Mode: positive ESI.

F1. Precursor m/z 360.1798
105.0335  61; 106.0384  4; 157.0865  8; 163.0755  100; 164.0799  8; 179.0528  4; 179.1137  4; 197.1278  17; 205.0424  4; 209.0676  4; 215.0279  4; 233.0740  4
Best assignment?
[M+NH4]+ of C20H22O5; best candidate, uncertain: Di(propylene glycol) dibenzoate, CC(COCC(C)OC(=O)c1ccccc1)OC(=O)c1ccccc1. Retention time: 42 s.
Candidates for C20H22O5 [M+NH4]+, with the chance of each: 61% Di(propylene glycol) dibenzoate, CC(COCC(C)OC(=O)c1ccccc1)OC(=O)c1ccccc1; 14% 2-(2-benzoyloxypropoxy)propyl benzoate, CC(COC(=O)c1ccccc1)OCC(C)OC(=O)c1ccccc1; 6% 2-(1-benzoyloxypropan-2-yloxy)propyl benzoate, CC(COC(=O)c1ccccc1)OC(C)COC(=O)c1ccccc1; 4% 3-(3-benzoyloxypropoxy)propyl benzoate, O=C(OCCCOCCCOC(=O)c1ccccc1)c1ccccc1; 15% other

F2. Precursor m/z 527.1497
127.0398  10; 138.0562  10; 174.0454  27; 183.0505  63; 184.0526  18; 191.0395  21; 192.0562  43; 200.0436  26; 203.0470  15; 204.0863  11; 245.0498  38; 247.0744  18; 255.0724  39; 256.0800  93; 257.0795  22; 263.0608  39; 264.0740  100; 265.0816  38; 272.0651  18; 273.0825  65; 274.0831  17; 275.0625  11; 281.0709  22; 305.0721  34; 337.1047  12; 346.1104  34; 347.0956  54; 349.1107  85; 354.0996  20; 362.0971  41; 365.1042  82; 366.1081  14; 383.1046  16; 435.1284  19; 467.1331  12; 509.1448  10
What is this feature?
Neutral losses: C2H4O2 to 467.1331, C12H20O10 to 203.0470. Tentative formulas, best first: C22H27N2O13+ (score 0.14, explains 100%). Retention time: 16 s.

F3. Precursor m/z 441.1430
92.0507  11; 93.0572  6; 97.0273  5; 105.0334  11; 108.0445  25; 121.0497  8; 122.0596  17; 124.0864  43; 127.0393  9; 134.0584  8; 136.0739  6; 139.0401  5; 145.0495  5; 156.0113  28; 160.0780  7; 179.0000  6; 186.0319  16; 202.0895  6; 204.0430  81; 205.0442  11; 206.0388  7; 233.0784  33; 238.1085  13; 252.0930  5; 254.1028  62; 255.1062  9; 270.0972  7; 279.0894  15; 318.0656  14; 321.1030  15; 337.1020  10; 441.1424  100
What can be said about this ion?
Neutral losses: C6H10O5 to 279.0894. [M+H]+ of C18H24N4O7S, probably Cc1cc(C)nc(NS(=O)(=O)c2ccc(NC3OC(CO)C(O)C(O)C3O)cc2)n1. Retention time: 55 s.
Candidates for C18H24N4O7S [M+H]+, with the chance of each: 72% Cc1cc(C)nc(NS(=O)(=O)c2ccc(NC3OC(CO)C(O)C(O)C3O)cc2)n1; 28% other

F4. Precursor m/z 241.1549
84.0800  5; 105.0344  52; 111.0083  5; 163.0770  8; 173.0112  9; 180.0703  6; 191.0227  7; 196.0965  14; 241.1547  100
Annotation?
Neutral losses: C2H7N to 196.0965. Ion formula probably C12H21N2O3+. Likely class: Benzene and substituted derivatives. Retention time: 26 s.

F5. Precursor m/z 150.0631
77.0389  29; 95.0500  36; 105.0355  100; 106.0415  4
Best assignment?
The ion is C9H9O2+. The selected precursor is its M+1 isotope peak. Retention time: 38 s.

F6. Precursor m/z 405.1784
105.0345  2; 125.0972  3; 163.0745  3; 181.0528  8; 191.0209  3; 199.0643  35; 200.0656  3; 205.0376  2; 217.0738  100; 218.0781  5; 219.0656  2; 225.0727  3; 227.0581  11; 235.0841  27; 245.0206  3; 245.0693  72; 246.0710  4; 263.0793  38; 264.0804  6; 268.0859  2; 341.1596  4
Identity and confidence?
Tentative formulas, best first: C19H25N4O6+ (score 0.11, explains 100%). Retention time: 60 s.

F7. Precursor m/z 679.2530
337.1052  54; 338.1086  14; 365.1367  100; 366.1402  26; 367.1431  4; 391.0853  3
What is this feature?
Tentative formulas, best first: C40H39O10+ (score 0.14, explains 100%). Retention time: 9 s.

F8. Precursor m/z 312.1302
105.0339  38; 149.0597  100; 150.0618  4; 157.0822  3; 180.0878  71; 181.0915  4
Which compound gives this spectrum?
Neutral losses: C5H8O4 to 180.0878. [M+H]+ of C12H17N5O5; best candidate, uncertain: N2,N2-Dimethylguanosine, CN(C)c1nc2c(ncn2C2OC(CO)C(O)C2O)c(=O)[nH]1. Retention time: 40 s.
Candidates for C12H17N5O5 [M+H]+, with the chance of each: 68% N2,N2-Dimethylguanosine, CN(C)c1nc2c(ncn2C2OC(CO)C(O)C2O)c(=O)[nH]1; 32% other

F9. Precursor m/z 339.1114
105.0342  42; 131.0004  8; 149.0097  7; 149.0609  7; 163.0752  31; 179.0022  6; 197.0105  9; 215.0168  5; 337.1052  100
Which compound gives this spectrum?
[M+Na]+ of C18H18O5; best candidate, uncertain: Diethylene glycol dibenzoate, O=C(OCCOCCOC(=O)c1ccccc1)c1ccccc1. The selected precursor is its M+2 isotope peak. Retention time: 12 s.

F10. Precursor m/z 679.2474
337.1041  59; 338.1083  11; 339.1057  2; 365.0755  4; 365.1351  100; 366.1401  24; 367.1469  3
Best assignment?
Tentative formulas, best first: C29H43O18+ (score 0.26, explains 100%). Retention time: 49 s.

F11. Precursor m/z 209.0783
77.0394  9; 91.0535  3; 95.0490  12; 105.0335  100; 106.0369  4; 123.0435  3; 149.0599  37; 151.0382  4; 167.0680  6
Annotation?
Ion formula probably C9H14NaO4+. A better scan would help confirm this. Retention time: 51 s.

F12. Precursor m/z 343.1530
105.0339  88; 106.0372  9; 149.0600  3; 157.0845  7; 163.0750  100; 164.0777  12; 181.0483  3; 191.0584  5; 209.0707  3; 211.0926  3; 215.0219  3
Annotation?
[M+H]+ of C20H22O5; best candidate, uncertain: Di(propylene glycol) dibenzoate, CC(COCC(C)OC(=O)c1ccccc1)OC(=O)c1ccccc1. Likely class: Benzene and substituted derivatives. Retention time: 42 s.
Candidates for C20H22O5 [M+H]+, with the chance of each: 60% Di(propylene glycol) dibenzoate, CC(COCC(C)OC(=O)c1ccccc1)OC(=O)c1ccccc1; 11% 2-(2-benzoyloxypropoxy)propyl benzoate, CC(COC(=O)c1ccccc1)OCC(C)OC(=O)c1ccccc1; 10% 3-(3-benzoyloxypropoxy)propyl benzoate, O=C(OCCCOCCCOC(=O)c1ccccc1)c1ccccc1; 9% 2-(1-benzoyloxypropan-2-yloxy)propyl benzoate, CC(COC(=O)c1ccccc1)OC(C)COC(=O)c1ccccc1; 10% other

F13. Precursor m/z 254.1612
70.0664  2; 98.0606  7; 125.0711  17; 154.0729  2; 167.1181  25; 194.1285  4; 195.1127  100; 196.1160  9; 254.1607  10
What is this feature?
Tentatively Verpacamide A, NC(N)=NCCCC1NC(=O)C2CCCN2C1=O or a related isomer (C11H19N5O2, [M+H]+). Retention time: 24 s.
Candidates for C11H19N5O2 [M+H]+, with the chance of each: 68% Verpacamide A, NC(N)=NCCCC1NC(=O)C2CCCN2C1=O; 32% other

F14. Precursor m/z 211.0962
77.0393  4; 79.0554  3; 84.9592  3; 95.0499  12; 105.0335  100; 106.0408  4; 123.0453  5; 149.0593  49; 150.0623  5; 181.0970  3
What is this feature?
[M+H]+ of C11H14O4, probably 2-(2-Hydroxyethoxy)ethyl benzoate, O=C(OCCOCCO)c1ccccc1. Retention time: 37 s.
Candidates for C11H14O4 [M+H]+, with the chance of each: 75% 2-(2-Hydroxyethoxy)ethyl benzoate, O=C(OCCOCCO)c1ccccc1; 25% other

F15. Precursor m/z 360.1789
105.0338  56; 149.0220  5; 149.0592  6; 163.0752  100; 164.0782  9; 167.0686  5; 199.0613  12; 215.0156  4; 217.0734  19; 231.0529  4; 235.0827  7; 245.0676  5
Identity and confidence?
Ion C20H26NO5+, likely [M+NH4]+ of C20H22O5; structure open. Retention time: 65 s.
Candidates for C20H22O5 [M+NH4]+, with the chance of each: 30% Di(propylene glycol) dibenzoate, CC(COCC(C)OC(=O)c1ccccc1)OC(=O)c1ccccc1; 19% 2-(2-benzoyloxypropoxy)propyl benzoate, CC(COC(=O)c1ccccc1)OCC(C)OC(=O)c1ccccc1; 8% 2-(1-benzoyloxypropan-2-yloxy)propyl benzoate, CC(COC(=O)c1ccccc1)OC(C)COC(=O)c1ccccc1; 5% 3-(3-benzoyloxypropoxy)propyl benzoate, O=C(OCCCOCCCOC(=O)c1ccccc1)c1ccccc1; 38% other

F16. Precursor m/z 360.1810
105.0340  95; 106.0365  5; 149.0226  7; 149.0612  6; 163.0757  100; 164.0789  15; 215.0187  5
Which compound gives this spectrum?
[M+NH4]+ of C20H22O5; best candidate, uncertain: Di(propylene glycol) dibenzoate, CC(COCC(C)OC(=O)c1ccccc1)OC(=O)c1ccccc1. Retention time: 6 s.
Candidates for C20H22O5 [M+NH4]+, with the chance of each: 63% Di(propylene glycol) dibenzoate, CC(COCC(C)OC(=O)c1ccccc1)OC(=O)c1ccccc1; 14% 2-(2-benzoyloxypropoxy)propyl benzoate, CC(COC(=O)c1ccccc1)OCC(C)OC(=O)c1ccccc1; 6% 2-(1-benzoyloxypropan-2-yloxy)propyl benzoate, CC(COC(=O)c1ccccc1)OC(C)COC(=O)c1ccccc1; 4% 3-(3-benzoyloxypropoxy)propyl benzoate, O=C(OCCCOCCCOC(=O)c1ccccc1)c1ccccc1; 13% other

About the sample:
Organism or sample type: Homo sapiens
Acquired on: maXis
Study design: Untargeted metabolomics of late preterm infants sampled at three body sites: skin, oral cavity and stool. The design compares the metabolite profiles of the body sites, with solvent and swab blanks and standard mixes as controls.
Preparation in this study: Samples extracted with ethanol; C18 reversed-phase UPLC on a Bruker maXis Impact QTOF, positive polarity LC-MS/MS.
Material: feces
Clinical group: healthy late preterm infant
Method: C18 RP-UPLC maXis Impact positive mode
MassIVE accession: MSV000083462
